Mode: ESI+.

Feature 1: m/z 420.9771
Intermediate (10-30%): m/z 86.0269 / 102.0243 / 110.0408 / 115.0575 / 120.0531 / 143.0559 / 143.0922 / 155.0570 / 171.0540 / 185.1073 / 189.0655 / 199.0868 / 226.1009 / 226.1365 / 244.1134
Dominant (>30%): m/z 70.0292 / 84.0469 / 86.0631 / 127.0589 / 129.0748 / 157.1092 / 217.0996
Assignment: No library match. No formula scored well. Fragments with one fitting formula: 143.0922 C5H11N4O+, 70.0292 C3H4NO+. Observed at 2.4 min.

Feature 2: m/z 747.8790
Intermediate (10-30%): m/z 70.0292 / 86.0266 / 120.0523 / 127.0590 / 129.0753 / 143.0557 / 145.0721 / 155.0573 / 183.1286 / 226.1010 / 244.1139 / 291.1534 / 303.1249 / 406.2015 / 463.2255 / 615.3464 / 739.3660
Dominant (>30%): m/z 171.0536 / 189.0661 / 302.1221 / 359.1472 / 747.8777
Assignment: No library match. No formula scored well. Fragments with one fitting formula: 70.0292 C3H4NO+. Observed at 2.8 min.

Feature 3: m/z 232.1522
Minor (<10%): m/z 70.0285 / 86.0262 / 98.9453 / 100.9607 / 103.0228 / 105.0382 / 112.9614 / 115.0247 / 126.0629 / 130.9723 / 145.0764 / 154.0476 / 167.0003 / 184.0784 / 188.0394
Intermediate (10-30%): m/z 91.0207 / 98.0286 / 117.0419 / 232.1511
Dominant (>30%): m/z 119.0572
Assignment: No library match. No formula scored well. Fragments with one fitting formula: 70.0285 C3H4NO+. Observed at 4.4 min.

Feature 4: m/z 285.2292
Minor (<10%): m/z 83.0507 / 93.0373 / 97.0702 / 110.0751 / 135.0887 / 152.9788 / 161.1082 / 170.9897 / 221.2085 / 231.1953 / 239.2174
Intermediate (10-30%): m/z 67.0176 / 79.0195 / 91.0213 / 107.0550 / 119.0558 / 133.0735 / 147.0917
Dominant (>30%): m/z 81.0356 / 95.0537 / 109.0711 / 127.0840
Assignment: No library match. No formula scored well. Fragments with one fitting formula: 67.0176 C4H3O+. Observed at 5.3 min.

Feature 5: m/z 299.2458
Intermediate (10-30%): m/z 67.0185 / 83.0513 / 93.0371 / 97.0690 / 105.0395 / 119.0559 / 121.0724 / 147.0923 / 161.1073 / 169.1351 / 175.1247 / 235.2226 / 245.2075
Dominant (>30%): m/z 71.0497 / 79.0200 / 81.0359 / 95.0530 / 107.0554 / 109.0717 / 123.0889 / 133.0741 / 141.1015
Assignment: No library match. No formula scored well. Fragments with one fitting formula: 71.0497 C4H7O+. Observed at 5.6 min.

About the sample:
Study organism: Skin microbe isolates
MS platform: impact HD
Study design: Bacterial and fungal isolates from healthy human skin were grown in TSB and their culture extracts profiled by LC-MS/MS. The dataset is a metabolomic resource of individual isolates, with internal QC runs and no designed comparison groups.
Preparation in this study: Cultures in TSB extracted by SPE Oasis HLB 96-well plate, eluted with 100% MeOH, resuspended in 80% MeOH with 1 uM amitriptyline. UPLC Kinetex C18 column, Bruker Maxis Impact Q-TOF, ESI positive mode.
Material: culture extract of skin isolate
Medium: TSB
Extract: SPE HLB, 100% MeOH elution
Setting: human skin isolate
Study: Human Skin Microbiome Isolates
MassIVE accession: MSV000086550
